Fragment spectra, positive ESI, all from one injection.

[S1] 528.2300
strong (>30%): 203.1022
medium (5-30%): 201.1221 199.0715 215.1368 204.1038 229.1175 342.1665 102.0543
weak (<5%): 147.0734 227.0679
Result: Ion formula probably C22H34N5O10+. Confidence 0.73. It comes off at 2.5 min.
Fragment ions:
- 229.1175 C10H17N2O4+
- 215.1368 C10H19N2O3+
- 203.1022 C8H15N2O4+
- 201.1221 C9H17N2O3+
- 199.0715 C8H11N2O4+
- 102.0543 C4H8NO2+

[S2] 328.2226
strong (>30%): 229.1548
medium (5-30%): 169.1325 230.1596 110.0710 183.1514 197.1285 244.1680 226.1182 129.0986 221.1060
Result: Ion C16H30N3O4+, likely [M+H]+ of C16H29N3O4; structure open. Confidence 0.95. It comes off at 2.7 min.
Fragment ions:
- 229.1548 C11H21N2O3+ (C5H9NO lost)
- 226.1182 C10H16N3O3+
- 197.1285 C10H17N2O2+
- 169.1325 C9H17N2O+
- 110.0710 C5H8N3+
Structure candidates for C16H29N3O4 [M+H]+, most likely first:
- Diprotin B, CC(C)CC(NC(=O)C1CCCN1C(=O)C(N)C(C)C)C(=O)O 0.30
- CCC(C)C(NC(=O)C1CCCN1C(=O)C(N)C(C)C)C(=O)O 0.26
- not listed 0.44

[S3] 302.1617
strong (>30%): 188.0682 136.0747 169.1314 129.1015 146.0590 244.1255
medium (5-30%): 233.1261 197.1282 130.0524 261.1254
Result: Unassigned. It comes off at 2.8 min.

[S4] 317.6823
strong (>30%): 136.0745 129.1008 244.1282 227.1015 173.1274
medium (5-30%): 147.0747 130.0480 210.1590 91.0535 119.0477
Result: Low-mass fragments fit 91.0535 C7H7+. It comes off at 2.2 min.

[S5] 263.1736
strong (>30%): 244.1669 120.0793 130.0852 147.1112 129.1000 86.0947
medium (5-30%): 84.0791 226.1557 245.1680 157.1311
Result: Low-mass fragments fit 147.1112 C6H15N2O2+, 86.0947 C5H12N+, 84.0791 C5H10N+. It comes off at 2.2 min.

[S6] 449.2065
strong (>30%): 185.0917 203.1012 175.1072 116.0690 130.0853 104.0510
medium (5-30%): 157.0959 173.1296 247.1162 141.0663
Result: Tentatively CSCCC(NC(=O)C(NC(=O)C(N)C(C)O)C(C)O)C(=O)N1CCCC1C(=O)O or a related isomer (C18H32N4O7S, [M+H]+). Likely class: Carboxylic acids and derivatives. Confidence 0.56. It comes off at 2.0 min.
Fragment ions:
- 247.1162 C11H19O6+
- 203.1012 C8H15N2O4+
- 185.0917 C8H13N2O3+
- 175.1072 C7H15N2O3+
- 157.0959 C7H13N2O2+
- 141.0663 C6H9N2O2+
- 130.0853 C6H12NO2+
- 116.0690 C5H10NO2+
- 104.0510 C4H10NS+
Structure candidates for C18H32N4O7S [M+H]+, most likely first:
- CSCCC(NC(=O)C(NC(=O)C(N)C(C)O)C(C)O)C(=O)N1CCCC1C(=O)O 0.56
- not listed 0.44

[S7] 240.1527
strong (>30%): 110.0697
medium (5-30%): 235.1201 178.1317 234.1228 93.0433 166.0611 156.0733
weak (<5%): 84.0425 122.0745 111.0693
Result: Formula candidates: C12H22N3S+ 0.20. It comes off at 2.4 min.

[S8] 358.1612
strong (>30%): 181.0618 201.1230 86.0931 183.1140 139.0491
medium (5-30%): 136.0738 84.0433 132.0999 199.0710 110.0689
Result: Ion formula probably C15H24N3O7+. Confidence 0.76. It comes off at 2.7 min.
Fragment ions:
- 201.1230 C9H17N2O3+
- 199.0710 C8H11N2O4+
- 139.0491 C6H7N2O2+
- 136.0738 C8H10NO+
- 132.0999 C6H14NO2+
- 84.0433 C4H6NO+

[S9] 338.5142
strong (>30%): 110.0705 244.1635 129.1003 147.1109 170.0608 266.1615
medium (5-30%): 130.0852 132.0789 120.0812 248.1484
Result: Low-mass fragments fit 120.0812 C8H10N+. It comes off at 2.8 min.

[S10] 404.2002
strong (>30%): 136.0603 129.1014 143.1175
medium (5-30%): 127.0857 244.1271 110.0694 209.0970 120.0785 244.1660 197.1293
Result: Unknown. It comes off at 2.7 min.

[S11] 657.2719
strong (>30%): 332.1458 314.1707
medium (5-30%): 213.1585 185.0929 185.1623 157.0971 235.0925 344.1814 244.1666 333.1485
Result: Ion C27H41N6O13+, likely [M+H]+ of C27H40N6O13; structure open. This scan alone may not settle the call. Confidence 0.89. It comes off at 2.8 min.
Fragment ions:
- 314.1707 C14H24N3O5+
- 213.1585 C11H21N2O2+
- 157.0971 C7H13N2O2+
Structure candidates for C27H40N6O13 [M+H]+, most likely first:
- CC(C)C(NC(=O)C(CC(=O)O)NC(=O)C1CCC(=O)N1)C(=O)N1CCCC1C(=O)NC(CO)C(=O)NC(CCC(=O)O)C(=O)O (in silico) 0.18
- not listed 0.82

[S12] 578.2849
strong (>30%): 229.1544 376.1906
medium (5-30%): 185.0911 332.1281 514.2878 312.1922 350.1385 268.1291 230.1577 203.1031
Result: Ion C24H44N5O9S+, likely [M+H]+ of C24H43N5O9S; structure open. Confidence 0.87. It comes off at 2.3 min.
Fragment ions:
- 350.1385 C13H24N3O6S+
- 332.1281 C13H22N3O5S+
- 229.1544 C11H21N2O3+
- 203.1031 C8H15N2O4+
- 185.0911 C8H13N2O3+

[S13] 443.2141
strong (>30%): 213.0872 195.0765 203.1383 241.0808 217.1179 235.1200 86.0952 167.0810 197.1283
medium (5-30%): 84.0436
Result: Ion formula probably C19H31N4O8+. Confidence 0.80. It comes off at 2.7 min.
Fragment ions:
- 241.0808 C10H13N2O5+
- 235.1200 C16H15N2+
- 217.1179 C9H17N2O4+
- 213.0872 C9H13N2O4+
- 203.1383 C9H19N2O3+
- 197.1283 C10H17N2O2+
- 195.0765 C9H11N2O3+
- 167.0810 C8H11N2O2+
- 86.0952 C5H12N+
- 84.0436 C4H6NO+

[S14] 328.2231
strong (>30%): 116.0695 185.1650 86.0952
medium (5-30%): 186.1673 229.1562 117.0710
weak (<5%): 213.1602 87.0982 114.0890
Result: Tentatively Leu-Val-Pro, CC(C)CC(N)C(=O)NC(C(=O)N1CCCC1C(=O)O)C(C)C or a related isomer (C16H29N3O4, [M+H]+). Likely class: Carboxylic acids and derivatives. Confidence 0.52. It comes off at 2.0 min.
Fragment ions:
- 213.1602 C11H21N2O2+
- 185.1650 C10H21N2O+
- 116.0695 C5H10NO2+
- 86.0952 C5H12N+
Structure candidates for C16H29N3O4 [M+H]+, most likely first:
- Ile-Val-Pro, CCC(C)C(N)C(=O)NC(C(=O)N1CCCC1C(=O)O)C(C)C 0.10
- Val-Ile-Pro, CCC(C)C(NC(=O)C(N)C(C)C)C(=O)N1CCCC1C(=O)O 0.08
- Leu-Val-Pro, CC(C)CC(N)C(=O)NC(C(=O)N1CCCC1C(=O)O)C(C)C 0.06
- Val-Leu-Pro, CC(C)CC(NC(=O)C(N)C(C)C)C(=O)N1CCCC1C(=O)O 0.04
- not listed 0.72

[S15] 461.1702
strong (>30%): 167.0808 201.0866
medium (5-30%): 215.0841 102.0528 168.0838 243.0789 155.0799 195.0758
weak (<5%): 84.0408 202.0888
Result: Ion formula probably C18H29N4O8S+. Confidence 0.85. It comes off at 2.3 min.
Fragment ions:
- 201.0866 C8H13N2O4+
- 195.0758 C9H11N2O3+
- 167.0808 C8H11N2O2+
- 155.0799 C7H11N2O2+

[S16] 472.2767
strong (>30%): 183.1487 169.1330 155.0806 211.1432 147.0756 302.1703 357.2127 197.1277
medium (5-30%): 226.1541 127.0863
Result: Ion C21H38N5O7+, likely [M+H]+ of C21H37N5O7; structure open. Likely class: Polypeptides. Confidence 0.80. It comes off at 2.7 min.
Fragment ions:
- 357.2127 C16H29N4O5+
- 302.1703 C13H24N3O5+
- 226.1541 C11H20N3O2+
- 211.1432 C11H19N2O2+
- 197.1277 C10H17N2O2+
- 183.1487 C10H19N2O+
- 169.1330 C9H17N2O+
- 155.0806 C7H11N2O2+
- 147.0756 C5H11N2O3+
- 127.0863 C6H11N2O+

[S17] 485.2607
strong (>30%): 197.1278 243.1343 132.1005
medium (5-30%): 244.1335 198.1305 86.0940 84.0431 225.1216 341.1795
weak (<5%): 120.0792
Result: Composition C22H37N4O8+; not identified further. This scan alone may not settle the call. Confidence 0.96. It comes off at 2.7 min.
Fragment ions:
- 341.1795 C15H25N4O5+
- 244.1335 C15H18NO2+
- 243.1343 C11H19N2O4+
- 225.1216 C11H17N2O3+
- 197.1278 C10H17N2O2+
- 132.1005 C6H14NO2+
- 120.0792 C8H10N+
- 84.0431 C4H6NO+

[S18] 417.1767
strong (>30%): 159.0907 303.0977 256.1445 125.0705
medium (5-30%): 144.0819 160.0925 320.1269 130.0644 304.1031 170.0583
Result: Likely O=C(O)CC(NC(=O)C(Cc1c[nH]c2ccccc12)NC(=O)C1CCCN1)C(=O)O or a close isomer (C20H24N4O6, [M+H]+). Confidence 0.75. It comes off at 2.0 min.
Fragment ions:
- 303.0977 C15H15N2O5+
- 170.0583 C11H8NO+
- 159.0907 C10H11N2+
- 130.0644 C9H8N+
- 125.0705 C6H9N2O+
Structure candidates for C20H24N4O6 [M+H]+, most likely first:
- O=C(O)CC(NC(=O)C(Cc1c[nH]c2ccccc12)NC(=O)C1CCCN1)C(=O)O 0.75
- not listed 0.25

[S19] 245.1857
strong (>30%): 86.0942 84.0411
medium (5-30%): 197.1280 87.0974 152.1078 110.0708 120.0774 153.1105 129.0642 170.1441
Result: Ion formula probably C12H25N2O3+. Much of the strong signal is not assigned to this ion. It comes off at 2.1 min.

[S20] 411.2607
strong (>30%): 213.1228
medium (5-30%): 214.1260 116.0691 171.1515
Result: Likely CC(C)C(N)C(=O)NC(C(=O)N1CCCC1C(=O)N1CCCC1C(=O)O)C(C)C or a close isomer (C20H34N4O5, [M+H]+). Confidence 0.78. It comes off at 2.3 min.
Fragment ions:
- 213.1228 C10H17N2O3+
- 116.0691 C5H10NO2+
Structure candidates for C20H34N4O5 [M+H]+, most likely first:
- CC(C)C(N)C(=O)NC(C(=O)N1CCCC1C(=O)N1CCCC1C(=O)O)C(C)C 0.78
- not listed 0.22

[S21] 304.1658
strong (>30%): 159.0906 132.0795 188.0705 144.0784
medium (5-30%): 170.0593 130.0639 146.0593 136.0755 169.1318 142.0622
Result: Tentatively tryptophylvaline, CC(C)C(NC(=O)C(N)Cc1c[nH]c2ccccc12)C(=O)O or a related isomer (C16H21N3O3, [M+H]+). Likely class: Carboxylic acids and derivatives. Confidence 0.70. It comes off at 2.7 min.
Fragment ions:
- 188.0705 C11H10NO2+
- 170.0593 C11H8NO+
- 169.1318 C9H17N2O+
- 159.0906 C10H11N2+
- 146.0593 C9H8NO+
- 136.0755 C8H10NO+
- 132.0795 C9H10N+
- 130.0639 C9H8N+
Structure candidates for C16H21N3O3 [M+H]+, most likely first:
- tryptophylvaline, CC(C)C(NC(=O)C(N)Cc1c[nH]c2ccccc12)C(=O)O 0.70
- not listed 0.30

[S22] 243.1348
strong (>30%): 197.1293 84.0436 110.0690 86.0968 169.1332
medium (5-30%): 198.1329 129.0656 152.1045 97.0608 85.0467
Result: Ion C11H19N2O4+, likely [M+H]+ of C11H18N2O4; structure open. It comes off at 2.2 min.

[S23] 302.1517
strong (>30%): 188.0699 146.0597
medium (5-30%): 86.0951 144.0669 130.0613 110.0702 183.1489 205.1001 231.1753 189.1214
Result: Ion formula probably C16H20N3O3+. This scan alone may not settle the call. Confidence 0.63. It comes off at 2.3 min.
Fragment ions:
- 188.0699 C11H10NO2+
- 146.0597 C9H8NO+
- 130.0613 C4H8N3O2+
- 110.0702 C5H8N3+
- 86.0951 C5H12N+

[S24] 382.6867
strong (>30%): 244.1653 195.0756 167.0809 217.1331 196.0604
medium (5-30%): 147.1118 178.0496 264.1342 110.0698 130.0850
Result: No annotation. It comes off at 2.6 min.

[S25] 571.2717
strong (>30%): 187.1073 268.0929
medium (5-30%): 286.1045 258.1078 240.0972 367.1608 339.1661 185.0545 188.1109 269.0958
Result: Ion C24H39N6O10+, likely [M+H]+ of C24H38N6O10; structure open. Confidence 0.81. It comes off at 2.0 min.
Fragment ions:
- 258.1078 C10H16N3O5+
- 240.0972 C10H14N3O4+
- 187.1073 C8H15N2O3+

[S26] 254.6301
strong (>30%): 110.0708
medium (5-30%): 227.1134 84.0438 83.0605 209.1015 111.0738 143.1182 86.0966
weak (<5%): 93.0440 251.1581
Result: Unknown. It comes off at 2.3 min.

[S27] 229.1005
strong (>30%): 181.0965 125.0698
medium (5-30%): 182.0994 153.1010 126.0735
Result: Tentatively cyclo(methionylpropyl), CSCCC1NC(=O)C2CCCN2C1=O or a related isomer (C10H16N2O2S, [M+H]+). Confidence 0.60. It comes off at 2.5 min.
Fragment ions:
- 181.0965 C9H13N2O2+ (CH4S lost)
- 153.1010 C8H13N2O+ (C2H4OS lost)
- 125.0698 C6H9N2O+
Structure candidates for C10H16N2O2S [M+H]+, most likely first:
- cyclo(methionylpropyl), CSCCC1NC(=O)C2CCCN2C1=O 0.60
- not listed 0.40

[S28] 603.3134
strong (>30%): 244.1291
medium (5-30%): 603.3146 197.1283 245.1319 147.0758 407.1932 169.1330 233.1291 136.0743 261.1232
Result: Likely CC(C)C(N)C(=O)N1CCCC1C(=O)NC(Cc1ccc(O)cc1)C(=O)N1CCCC1C(=O)NC(CCC(N)=O)C(=O)O or a close isomer (C29H42N6O8, [M+H]+). Likely class: Polypeptides. Confidence 0.77. It comes off at 2.7 min.
Fragment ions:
- 603.3146 C29H43N6O8+ (precursor)
- 261.1232 C14H17N2O3+
- 244.1291 C10H18N3O4+
- 233.1291 C13H17N2O2+
- 197.1283 C10H17N2O2+
- 169.1330 C9H17N2O+
- 147.0758 C5H11N2O3+
- 136.0743 C8H10NO+
Structure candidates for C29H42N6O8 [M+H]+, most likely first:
- CC(C)C(N)C(=O)N1CCCC1C(=O)NC(Cc1ccc(O)cc1)C(=O)N1CCCC1C(=O)NC(CCC(N)=O)C(=O)O 0.77
- not listed 0.23

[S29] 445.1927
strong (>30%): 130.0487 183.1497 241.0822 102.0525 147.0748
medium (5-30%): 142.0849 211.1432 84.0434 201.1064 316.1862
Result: Low-mass fragments fit 147.0748 C5H11N2O3+. Formula candidates: C18H29N4O9+ 0.08. It comes off at 2.4 min.

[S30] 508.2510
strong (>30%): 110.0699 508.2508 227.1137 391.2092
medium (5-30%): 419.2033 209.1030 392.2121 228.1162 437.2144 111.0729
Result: Ion C22H34N7O7+, likely [M+H]+ of C22H33N7O7; structure open. Likely class: Polypeptides. Confidence 0.89. It comes off at 2.2 min.
Fragment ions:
- 508.2508 C22H34N7O7+ (precursor)
- 437.2144 C19H29N6O6+ (C3H5NO lost)
- 419.2033 C19H27N6O5+ (C3H7NO2 lost)
- 227.1137 C9H15N4O3+
- 209.1030 C9H13N4O2+
- 110.0699 C5H8N3+
Structure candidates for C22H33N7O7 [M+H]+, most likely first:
- CC(C)CC(NC(=O)CNC(=O)C1CCC(=O)N1)C(=O)NC(Cc1cnc[nH]1)C(=O)NC(C)C(=O)O (in silico) 0.12
- CCC(C)C(NC(=O)CNC(=O)C1CCC(=O)N1)C(=O)NC(Cc1cnc[nH]1)C(=O)NC(C)C(=O)O (in silico) 0.07
- not listed 0.81

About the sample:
Organism: Staphylococcus aureus
Acquired on: impact
Sample metadata: strain: D712; method: positive polarity, MS2; time: 0.75 h; medium: CA-MHB
Title: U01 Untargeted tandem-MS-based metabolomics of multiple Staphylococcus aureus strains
Tags: staphylococcus aureus, Tandem-MS, MS/MS, Untargeted
Repository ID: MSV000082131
